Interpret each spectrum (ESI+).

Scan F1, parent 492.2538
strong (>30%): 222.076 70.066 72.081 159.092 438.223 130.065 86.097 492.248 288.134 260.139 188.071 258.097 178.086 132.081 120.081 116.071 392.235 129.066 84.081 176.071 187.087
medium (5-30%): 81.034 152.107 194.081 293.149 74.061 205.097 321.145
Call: Precursor loses 3 H2O to 438.223. Small ions: 159.092 C10H11N2+, 152.107 C9H14NO+, 132.081 C9H10N+, 130.065 C9H8N+, 129.066 C5H9N2O2+, 120.081 C8H10N+, 116.071 C5H10NO2+, 86.097 C5H12N+, 84.081 C5H10N+, 81.034 C5H5O+, 74.061 C3H8NO+, 72.081 C4H10N+, 70.066 C4H8N+. Formula: undetermined. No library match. Retention time: 505 s.

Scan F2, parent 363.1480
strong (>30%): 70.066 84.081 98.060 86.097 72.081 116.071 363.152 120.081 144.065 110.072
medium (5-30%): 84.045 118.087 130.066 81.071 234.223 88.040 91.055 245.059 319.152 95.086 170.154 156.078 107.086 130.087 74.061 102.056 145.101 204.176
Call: Small ions: 170.154 C10H20NO+, 145.101 C11H13+, 130.066 C9H8N+, 120.081 C8H10N+, 118.087 C5H12NO2+, 116.071 C5H10NO2+, 110.072 C5H8N3+, 107.086 C8H11+, 98.060 C5H8NO+, 86.097 C5H12N+, 84.081 C5H10N+, 81.071 C6H9+, 72.081 C4H10N+. Formula: undetermined. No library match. Retention time: 523 s.

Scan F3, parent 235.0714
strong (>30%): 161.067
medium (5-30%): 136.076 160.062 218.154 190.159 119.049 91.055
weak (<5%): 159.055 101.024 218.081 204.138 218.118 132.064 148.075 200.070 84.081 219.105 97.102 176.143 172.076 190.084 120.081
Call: Small ions: 160.062 C7H6N5+, 136.076 C8H10NO+, 91.055 C7H7+. Formula: undetermined. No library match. Retention time: 507 s.

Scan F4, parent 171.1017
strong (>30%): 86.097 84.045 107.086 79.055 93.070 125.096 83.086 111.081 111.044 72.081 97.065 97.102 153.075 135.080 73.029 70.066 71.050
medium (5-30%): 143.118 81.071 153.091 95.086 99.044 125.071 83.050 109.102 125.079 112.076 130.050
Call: Precursor loses CH2O2 to 125.096, C2H4O2 to 111.081, CH2O2 + H2O to 107.086, C2H2O3 to 97.102. Small ions: 125.096 C8H13O+, 125.071 C6H9N2O+, 112.076 C6H10NO+, 111.081 C7H11O+, 111.044 C6H7O2+, 109.102 C8H13+, 107.086 C8H11+, 99.044 C5H7O2+, 97.102 C7H13+, 97.065 C6H9O+, 95.086 C7H11+, 93.070 C7H9+, 83.086 C6H11+, 83.050 C5H7O+, 81.071 C6H9+, 79.055 C6H7+, 73.029 C3H5O2+, 71.050 C4H7O+. Formula: undetermined. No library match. Retention time: 509 s.

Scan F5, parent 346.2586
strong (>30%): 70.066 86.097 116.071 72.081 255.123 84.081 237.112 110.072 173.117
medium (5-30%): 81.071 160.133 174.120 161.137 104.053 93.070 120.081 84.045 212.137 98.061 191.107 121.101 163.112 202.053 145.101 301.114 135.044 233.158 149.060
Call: Ion formula probably C18H36NO5+. (p = 0.63). Retention time: 518 s.
Peak formulas, by exact mass: 173.117 C9H17O3+ | 163.112 C11H15O+ | 160.133 C8H18NO2+ | 149.060 C9H9O2+ | 145.101 C11H13+ | 135.044 C8H7O2+ | 121.101 C9H13+ | 120.081 C8H10N+ | 116.071 C5H10NO2+ | 98.061 C5H8NO+ | 93.070 C7H9+ | 86.097 C5H12N+ | 84.081 C5H10N+ | 84.045 C4H6NO+ | 81.071 C6H9+ | 72.081 C4H10N+ | 70.066 C4H8N+

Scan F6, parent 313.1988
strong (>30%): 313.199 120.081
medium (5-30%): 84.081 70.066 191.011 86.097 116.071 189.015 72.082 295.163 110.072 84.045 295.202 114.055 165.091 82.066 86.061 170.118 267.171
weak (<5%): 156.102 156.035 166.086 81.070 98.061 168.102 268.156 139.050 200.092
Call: Small ions: 120.081 C8H10N+, 110.072 C5H8N3+, 98.061 C5H8NO+, 86.097 C5H12N+, 86.061 C4H8NO+, 84.081 C5H10N+, 84.045 C4H6NO+, 82.066 C5H8N+, 81.070 C6H9+, 70.066 C4H8N+. Formula: undetermined. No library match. Retention time: 509 s.

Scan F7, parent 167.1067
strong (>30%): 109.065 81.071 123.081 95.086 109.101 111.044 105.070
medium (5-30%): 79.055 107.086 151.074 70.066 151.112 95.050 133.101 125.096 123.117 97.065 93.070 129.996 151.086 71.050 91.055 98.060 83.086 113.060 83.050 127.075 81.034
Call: Precursor loses C2H2O to 125.096, CO2 to 123.117, C4H8 to 111.044, C2H4O2 to 107.086. Small ions: 151.112 C10H15O+, 133.101 C10H13+, 125.096 C8H13O+, 123.117 C9H15+, 123.081 C8H11O+, 113.060 C6H9O2+, 111.044 C6H7O2+, 109.101 C8H13+, 109.065 C7H9O+, 107.086 C8H11+, 105.070 C8H9+, 98.060 C5H8NO+, 97.065 C6H9O+, 95.086 C7H11+, 95.050 C6H7O+, 93.070 C7H9+, 91.055 C7H7+, 83.086 C6H11+, 81.071 C6H9+, 81.034 C5H5O+, 79.055 C6H7+. Formula: undetermined. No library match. Retention time: 528 s.

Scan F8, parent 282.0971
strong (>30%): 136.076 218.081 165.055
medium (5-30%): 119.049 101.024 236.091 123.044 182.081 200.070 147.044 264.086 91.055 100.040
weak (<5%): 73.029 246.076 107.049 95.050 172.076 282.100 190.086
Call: Likely O=C(O)CCC(=O)NC(Cc1ccc(O)cc1)C(=O)O (C13H15NO6, [M+H]+). (p = 0.74). Retention time: 512 s.
Peak formulas, by exact mass: 282.100 C13H16NO6+ (precursor) | 264.086 C13H14NO5+ (loss of H2O) | 236.091 C12H14NO4+ (loss of CH2O2) | 218.081 C12H12NO3+ (loss of CH2O2 + H2O) | 200.070 C12H10NO2+ (loss of CH6O4) | 182.081 C9H12NO3+ (piece *NC(Cc1ccc(O)cc1)C(=O)O) | 165.055 C9H9O3+ (piece *C(Cc1ccc(O)cc1)C(=O)O) | 147.044 C9H7O2+ | 136.076 C8H10NO+ tyrosine immonium | 123.044 C7H7O2+ | 119.049 C8H7O+ | 101.024 C4H5O3+ (piece *C(=O)CCC(=O)O) | 100.040 C4H6NO2+ | 91.055 C7H7+ benzyl/tropylium | 73.029 C3H5O2+
Chance of each structure for C13H15NO6 [M+H]+: O=C(O)CCC(=O)NC(Cc1ccc(O)cc1)C(=O)O, p=74% | not listed, p=26%

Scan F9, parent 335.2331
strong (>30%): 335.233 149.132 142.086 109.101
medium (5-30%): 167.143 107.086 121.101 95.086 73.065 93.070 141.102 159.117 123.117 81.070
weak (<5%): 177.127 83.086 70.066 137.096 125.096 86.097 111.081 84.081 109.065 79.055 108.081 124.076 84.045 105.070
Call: C19H31N2O3+; most likely C19H30N2O3 as [M+H]+. No structure assigned. (p = 0.79). Retention time: 511 s.
Peak formulas, by exact mass: 335.233 C19H31N2O3+ (precursor) | 177.127 C12H17O+ | 167.143 C11H19O+ | 159.117 C12H15+ | 149.132 C11H17+ | 142.086 C7H12NO2+ | 141.102 C7H13N2O+ | 137.096 C9H13O+ | 125.096 C8H13O+ | 123.117 C9H15+ | 121.101 C9H13+ | 109.101 C8H13+ | 107.086 C8H11+ | 95.086 C7H11+ | 93.070 C7H9+ | 86.097 C5H12N+ | 83.086 C6H11+ | 81.070 C6H9+ | 73.065 C4H9O+ | 70.066 C4H8N+

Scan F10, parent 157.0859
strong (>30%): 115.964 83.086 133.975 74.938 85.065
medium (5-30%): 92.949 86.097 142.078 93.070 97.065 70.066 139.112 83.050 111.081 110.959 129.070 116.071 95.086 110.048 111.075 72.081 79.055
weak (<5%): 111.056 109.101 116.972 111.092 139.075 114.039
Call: Precursor loses C2H4O2 to 97.065, CH2O2 + H2O to 93.070, C2H2O3 to 83.086. Small ions: 116.071 C5H10NO2+, 111.081 C7H11O+, 97.065 C6H9O+, 95.086 C7H11+, 93.070 C7H9+, 85.065 C5H9O+, 83.086 C6H11+, 83.050 C5H7O+, 79.055 C6H7+. Formula: undetermined. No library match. Retention time: 522 s.

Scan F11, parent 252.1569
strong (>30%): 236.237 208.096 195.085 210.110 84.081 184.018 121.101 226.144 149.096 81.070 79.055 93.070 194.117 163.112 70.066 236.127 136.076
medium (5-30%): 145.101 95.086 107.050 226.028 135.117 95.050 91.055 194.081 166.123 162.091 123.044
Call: Composition C12H23NNaO3+; not identified further. Another ion of the same compound would help confirm this. (p = 0.97). Retention time: 518 s.
Peak formulas, by exact mass: 210.110 C9H17NNaO3+ (loss of C3H6) | 166.123 C10H16NO+ (loss of C2H7NaO2) | 163.112 C11H15O+ (loss of CH8NNaO2) | 149.096 C10H13O+ | 145.101 C11H13+ | 136.076 C8H10NO+ | 135.117 C10H15+ | 123.044 C7H7O2+ | 121.101 C9H13+ | 107.050 C7H7O+ | 95.086 C7H11+ | 95.050 C6H7O+ | 93.070 C7H9+ | 91.055 C7H7+ | 84.081 C5H10N+ | 81.070 C6H9+ | 79.055 C6H7+ | 70.066 C4H8N+

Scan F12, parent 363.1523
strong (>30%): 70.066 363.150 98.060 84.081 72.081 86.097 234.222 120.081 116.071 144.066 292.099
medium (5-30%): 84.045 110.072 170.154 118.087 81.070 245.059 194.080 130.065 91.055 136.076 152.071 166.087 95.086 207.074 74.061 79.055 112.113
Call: Small ions: 170.154 C10H20NO+, 166.087 C9H12NO2+, 152.071 C8H10NO2+, 144.066 C6H10NO3+, 136.076 C8H10NO+, 130.065 C9H8N+, 120.081 C8H10N+, 118.087 C5H12NO2+, 116.071 C5H10NO2+, 112.113 C7H14N+, 110.072 C5H8N3+, 98.060 C5H8NO+, 95.086 C7H11+, 91.055 C7H7+, 86.097 C5H12N+, 84.081 C5H10N+, 84.045 C4H6NO+, 81.070 C6H9+, 79.055 C6H7+, 74.061 C3H8NO+. Formula: undetermined. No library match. Retention time: 522 s.

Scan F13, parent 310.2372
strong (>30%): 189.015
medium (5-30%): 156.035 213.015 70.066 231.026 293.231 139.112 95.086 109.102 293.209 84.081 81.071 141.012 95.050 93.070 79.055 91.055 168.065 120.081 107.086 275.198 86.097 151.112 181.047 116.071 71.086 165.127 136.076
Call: Ion formula probably C18H32NO3+. Some main peaks are unassigned, so the spectrum may be mixed. Retention time: 524 s.

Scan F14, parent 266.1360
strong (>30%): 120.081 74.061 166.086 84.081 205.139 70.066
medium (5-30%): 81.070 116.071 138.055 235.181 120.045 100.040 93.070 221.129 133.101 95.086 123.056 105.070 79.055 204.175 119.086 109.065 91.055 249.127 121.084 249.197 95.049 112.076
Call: Ion formula probably C12H21NNaO4+. This scan alone may not settle the call. (p = 0.78). Retention time: 526 s.
Peak formulas, by exact mass: 166.086 C9H12NO2+ | 138.055 C7H8NO2+ | 133.101 C10H13+ | 120.081 C8H10N+ | 120.045 C7H6NO+ | 119.086 C9H11+ | 116.071 C5H10NO2+ | 112.076 C6H10NO+ | 109.065 C7H9O+ | 105.070 C8H9+ | 100.040 C4H6NO2+ | 95.086 C7H11+ | 95.049 C6H7O+ | 93.070 C7H9+ | 91.055 C7H7+ | 84.081 C5H10N+ | 81.070 C6H9+ | 79.055 C6H7+ | 74.061 C3H8NO+ | 70.066 C4H8N+

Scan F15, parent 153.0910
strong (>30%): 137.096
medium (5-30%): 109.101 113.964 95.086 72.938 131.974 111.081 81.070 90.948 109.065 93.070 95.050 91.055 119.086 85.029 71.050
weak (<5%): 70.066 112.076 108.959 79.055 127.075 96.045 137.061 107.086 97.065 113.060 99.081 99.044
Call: Composition C9H13O2+; not identified further. Retention time: 516 s.

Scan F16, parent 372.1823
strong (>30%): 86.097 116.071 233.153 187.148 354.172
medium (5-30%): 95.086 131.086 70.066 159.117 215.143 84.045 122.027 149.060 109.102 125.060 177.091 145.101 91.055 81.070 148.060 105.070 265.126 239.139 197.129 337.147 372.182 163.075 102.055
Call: Ion formula probably C21H26NO5+. (p = 0.78). Retention time: 523 s.
Peak formulas, by exact mass: 372.182 C21H26NO5+ (precursor) | 233.153 C15H21O2+ | 215.143 C15H19O+ | 187.148 C14H19+ | 177.091 C11H13O2+ | 163.075 C10H11O2+ | 159.117 C12H15+ | 149.060 C9H9O2+ | 148.060 C5H10NO4+ | 145.101 C11H13+ | 131.086 C10H11+ | 125.060 C7H9O2+ | 116.071 C5H10NO2+ | 109.102 C8H13+ | 105.070 C8H9+ | 102.055 C4H8NO2+ | 95.086 C7H11+ | 91.055 C7H7+ | 86.097 C5H12N+ | 84.045 C4H6NO+ | 81.070 C6H9+ | 70.066 C4H8N+

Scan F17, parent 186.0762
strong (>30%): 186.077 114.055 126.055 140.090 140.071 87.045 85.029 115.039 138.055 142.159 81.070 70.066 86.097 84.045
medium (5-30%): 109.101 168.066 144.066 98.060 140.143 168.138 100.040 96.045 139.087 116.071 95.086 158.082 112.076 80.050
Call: Composition C8H12NO4+; not identified further. This scan alone may not settle the call. (p = 0.94). Retention time: 521 s.
Peak formulas, by exact mass: 186.077 C8H12NO4+ (precursor) | 168.066 C8H10NO3+ (loss of H2O) | 158.082 C7H12NO3+ (loss of CO) | 144.066 C6H10NO3+ (loss of C2H2O) | 140.071 C7H10NO2+ (loss of CH2O2) | 138.055 C7H8NO2+ (loss of CH4O2) | 126.055 C6H8NO2+ (loss of C2H4O2) | 116.071 C5H10NO2+ (loss of C3H2O2) | 115.039 C5H7O3+ (loss of C3H5NO) | 114.055 C5H8NO2+ (loss of C3H4O2) | 112.076 C6H10NO+ (loss of C2H2O3) | 100.040 C4H6NO2+ (loss of C4H6O2) | 98.060 C5H8NO+ (loss of C3H4O3) | 96.045 C5H6NO+ (loss of C3H6O3) | 95.086 C7H11+ (loss of CHNO4) | 87.045 C4H7O2+ (loss of C4H5NO2) | 86.097 C5H12N+ (loss of C3O4) | 85.029 C4H5O2+ | 84.045 C4H6NO+ | 81.070 C6H9+ | 80.050 C5H6N+ | 70.066 C4H8N+

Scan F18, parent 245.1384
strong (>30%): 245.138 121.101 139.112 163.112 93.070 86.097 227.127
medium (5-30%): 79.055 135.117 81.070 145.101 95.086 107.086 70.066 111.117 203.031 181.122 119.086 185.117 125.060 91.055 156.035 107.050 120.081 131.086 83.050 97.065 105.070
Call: Precursor loses CH2O2 + H2O to 181.122. Small ions: 139.112 C9H15O+, 135.117 C10H15+, 125.060 C7H9O2+, 121.101 C9H13+, 120.081 C8H10N+, 111.117 C8H15+, 107.086 C8H11+, 97.065 C6H9O+, 95.086 C7H11+, 93.070 C7H9+, 86.097 C5H12N+, 83.050 C5H7O+, 81.070 C6H9+, 79.055 C6H7+, 70.066 C4H8N+. Formula: undetermined. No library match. Retention time: 520 s.

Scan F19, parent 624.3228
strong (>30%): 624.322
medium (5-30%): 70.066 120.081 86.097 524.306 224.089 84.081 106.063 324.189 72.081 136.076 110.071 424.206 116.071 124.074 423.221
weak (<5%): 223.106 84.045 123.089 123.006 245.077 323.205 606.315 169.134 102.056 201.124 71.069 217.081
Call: [M+Na]+ of C27H47N5O10; a weak lead is O=C1CCC(=O)N(O)CCCCCNC(=O)CCC(=O)N(O)CCCCCOC(=O)CCC(=O)N(O)CCCCCN1 or something close to it. (p = 0.51). Retention time: 507 s.
Peak formulas, by exact mass: 624.322 C27H47N5NaO10+ (precursor) | 524.306 C23H43N5NaO7+ | 424.206 C18H31N3NaO7+ | 323.205 C14H28N4NaO3+ | 245.077 C9H13N2O6+ | 224.089 C9H15NNaO4+ | 223.106 C9H16N2NaO3+ | 217.081 C6H14N2NaO5+ | 201.124 C9H17N2O3+ | 169.134 C9H17N2O+ | 136.076 C8H10NO+ | 124.074 C5H11NNaO+ | 123.089 C5H12N2Na+ | 123.006 C4H4NaO3+ | 120.081 C8H10N+ | 116.071 C5H10NO2+ | 110.071 C5H8N3+ | 106.063 C5H9NNa+ | 102.056 C4H8NO2+ | 86.097 C5H12N+ | 84.081 C5H10N+ | 84.045 C4H6NO+ | 72.081 C4H10N+ | 70.066 C4H8N+
Chance of each structure for C27H47N5O10 [M+Na]+: O=C1CCC(=O)N(O)CCCCCNC(=O)CCC(=O)N(O)CCCCCOC(=O)CCC(=O)N(O)CCCCCN1, p=41% | not listed, p=59%

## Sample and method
Species: Streptomyces clavuligerus
Instrument: Q Exactive
Sample: genotype: nocE overexpression; extract: methanol
Dataset: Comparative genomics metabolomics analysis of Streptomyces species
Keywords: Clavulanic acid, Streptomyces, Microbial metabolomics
